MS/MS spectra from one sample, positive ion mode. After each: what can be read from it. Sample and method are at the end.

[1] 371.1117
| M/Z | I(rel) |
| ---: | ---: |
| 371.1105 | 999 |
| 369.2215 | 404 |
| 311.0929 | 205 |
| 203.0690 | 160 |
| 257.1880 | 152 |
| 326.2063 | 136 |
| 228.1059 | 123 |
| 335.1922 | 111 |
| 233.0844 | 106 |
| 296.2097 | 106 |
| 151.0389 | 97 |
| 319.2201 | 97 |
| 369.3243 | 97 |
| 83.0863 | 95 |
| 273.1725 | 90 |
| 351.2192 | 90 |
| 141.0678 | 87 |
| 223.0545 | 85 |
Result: Ion formula probably C20H19O7+. Retention 3.8 min.

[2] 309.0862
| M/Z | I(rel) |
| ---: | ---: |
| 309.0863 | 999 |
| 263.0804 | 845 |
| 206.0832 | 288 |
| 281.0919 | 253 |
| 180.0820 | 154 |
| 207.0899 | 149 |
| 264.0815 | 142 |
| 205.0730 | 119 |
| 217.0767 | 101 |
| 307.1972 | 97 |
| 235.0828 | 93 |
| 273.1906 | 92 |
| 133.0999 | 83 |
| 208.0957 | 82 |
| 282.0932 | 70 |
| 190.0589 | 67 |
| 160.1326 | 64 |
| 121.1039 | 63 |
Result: C17H13N2O4+; most likely C17H12N2O4 as [M+H]+. No structure assigned. A better scan would help confirm this. Confidence 0.74. Retention 3.8 min.
Ranked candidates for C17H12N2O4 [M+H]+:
  Flazin, O=C(O)c1cc2c([nH]c3ccccc32)c(-c2ccc(CO)o2)n1 34%
  none of these 66%
Fragment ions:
  206.0832 C14H10N2+•
  217.0767 C15H9N2+ (C2H4O4 lost)
  263.0804 C16H11N2O2+ (CH2O2 lost)
  281.0919 C16H13N2O3+ (CO lost)
  309.0863 precursor

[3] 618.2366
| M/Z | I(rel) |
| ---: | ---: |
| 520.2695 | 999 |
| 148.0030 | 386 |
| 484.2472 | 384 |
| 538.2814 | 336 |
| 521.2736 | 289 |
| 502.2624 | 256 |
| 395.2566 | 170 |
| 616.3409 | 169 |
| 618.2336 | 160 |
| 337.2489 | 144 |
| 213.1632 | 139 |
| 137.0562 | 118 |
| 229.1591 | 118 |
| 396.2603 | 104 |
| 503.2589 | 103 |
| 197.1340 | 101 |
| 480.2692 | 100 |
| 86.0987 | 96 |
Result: Tentatively 3-Sulfocholyltaurine, CC(CCC(=O)NCCS(=O)(=O)O)C1CCC2C3C(O)CC4CC(OS(=O)(=O)O)CCC4(C)C3CC(O)C12C or a related isomer (C26H45NO10S2, [M+Na]+). Class: Steroids and steroid derivatives. Confidence 0.52. Retention 3.9 min.
Ranked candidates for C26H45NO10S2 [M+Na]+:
  3-Sulfocholyltaurine, CC(CCC(=O)NCCS(=O)(=O)O)C1CCC2C3C(O)CC4CC(OS(=O)(=O)O)CCC4(C)C3CC(O)C12C 18%
  CC(CCC(=O)NCCS(=O)(=O)O)C1CCC2C3C(OS(=O)(=O)O)CC4CC(O)CCC4(C)C3CC(O)C12C 6%
  CC(CCC(=O)NCCS(=O)(=O)O)C1CCC2C3C(O)CC4CC(O)CCC4(C)C3CC(OS(=O)(=O)O)C12C (in silico) 3%
  none of these 73%
Fragment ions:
  137.0562 C6H10NaO2+
  197.1340 C10H22NaS+
  213.1632 C16H21+
  229.1591 C16H21O+
  337.2489 C22H34NaO+
  520.2695 C26H43NNaO6S+ (H2O4S lost)
  538.2814 C26H45NNaO7S+ (SO3 lost)
  618.2336 precursor

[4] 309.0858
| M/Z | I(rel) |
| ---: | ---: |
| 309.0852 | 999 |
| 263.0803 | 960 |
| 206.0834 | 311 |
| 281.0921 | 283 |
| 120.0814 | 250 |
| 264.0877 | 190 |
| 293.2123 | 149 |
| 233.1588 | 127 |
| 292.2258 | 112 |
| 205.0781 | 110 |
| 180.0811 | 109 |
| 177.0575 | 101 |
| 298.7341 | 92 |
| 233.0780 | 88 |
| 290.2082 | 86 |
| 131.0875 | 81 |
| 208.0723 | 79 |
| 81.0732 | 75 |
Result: C17H13N2O4+; most likely C17H12N2O4 as [M+H]+. No structure assigned. Confidence 0.74. Retention 3.9 min.
Ranked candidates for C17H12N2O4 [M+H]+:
  Flazin, O=C(O)c1cc2c([nH]c3ccccc32)c(-c2ccc(CO)o2)n1 47%
  none of these 53%
Fragment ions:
  177.0575 C13H7N+•
  180.0811 C13H10N+
  206.0834 C14H10N2+•
  263.0803 C16H11N2O2+ (CH2O2 lost)
  264.0877 C16H12N2O2+•
  281.0921 C16H13N2O3+ (CO lost)
  309.0852 precursor

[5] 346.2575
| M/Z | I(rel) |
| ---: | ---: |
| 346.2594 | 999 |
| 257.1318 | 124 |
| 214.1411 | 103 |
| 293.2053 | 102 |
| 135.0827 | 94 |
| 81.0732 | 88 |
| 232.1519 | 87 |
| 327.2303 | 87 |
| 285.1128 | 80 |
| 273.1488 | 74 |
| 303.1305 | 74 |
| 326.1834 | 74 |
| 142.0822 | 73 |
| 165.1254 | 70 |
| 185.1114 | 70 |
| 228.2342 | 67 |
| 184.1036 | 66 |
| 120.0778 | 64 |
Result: Ion formula probably C18H36NO5+. The call may need more than this one scan. Retention 3.9 min.

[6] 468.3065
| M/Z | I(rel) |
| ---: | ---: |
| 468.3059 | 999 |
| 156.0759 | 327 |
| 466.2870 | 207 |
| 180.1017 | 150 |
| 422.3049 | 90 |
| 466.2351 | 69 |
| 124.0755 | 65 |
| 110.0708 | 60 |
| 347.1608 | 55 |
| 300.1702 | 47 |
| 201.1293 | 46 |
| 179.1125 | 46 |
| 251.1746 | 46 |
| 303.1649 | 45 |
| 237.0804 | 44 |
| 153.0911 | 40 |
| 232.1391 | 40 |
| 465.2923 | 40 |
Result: Ion formula probably C24H42N3O6+. A better scan would help confirm this. Retention 3.9 min.

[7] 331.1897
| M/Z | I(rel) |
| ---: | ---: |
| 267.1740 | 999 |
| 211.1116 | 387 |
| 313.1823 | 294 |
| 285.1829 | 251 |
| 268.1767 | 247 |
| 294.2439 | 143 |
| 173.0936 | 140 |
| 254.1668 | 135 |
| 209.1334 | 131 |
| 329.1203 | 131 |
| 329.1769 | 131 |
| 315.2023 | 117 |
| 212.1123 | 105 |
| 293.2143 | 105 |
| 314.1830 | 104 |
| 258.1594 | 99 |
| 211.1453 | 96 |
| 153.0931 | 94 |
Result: C20H27O4+; most likely C20H26O4 as [M+H]+. No structure assigned. Confidence 0.73. Retention 3.9 min.
Fragment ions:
  211.1116 C15H15O+
  254.1668 C18H22O+•
  267.1740 C19H23O+ (CH2O2 + H2O lost)
  285.1829 C19H25O2+ (CH2O2 lost)

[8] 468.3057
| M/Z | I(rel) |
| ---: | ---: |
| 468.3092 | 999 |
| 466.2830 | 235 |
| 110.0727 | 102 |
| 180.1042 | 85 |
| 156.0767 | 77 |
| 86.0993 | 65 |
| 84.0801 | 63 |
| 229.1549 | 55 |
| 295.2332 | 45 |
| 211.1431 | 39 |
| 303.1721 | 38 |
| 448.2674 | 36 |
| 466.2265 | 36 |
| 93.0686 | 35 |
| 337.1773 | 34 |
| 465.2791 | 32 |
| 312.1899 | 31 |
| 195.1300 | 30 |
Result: By mass alone: 84.0801 C5H10N+. Commonly read as 84.0801 (lysine or pipecolate immonium), though other structures fit. Retention 3.9 min.

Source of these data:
Organism or sample type: Mus musculus
Mass spectrometer: maXis
Preparation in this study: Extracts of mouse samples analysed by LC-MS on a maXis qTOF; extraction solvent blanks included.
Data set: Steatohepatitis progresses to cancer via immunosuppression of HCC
Keywords: HCC, NAFLD, NASH
MassIVE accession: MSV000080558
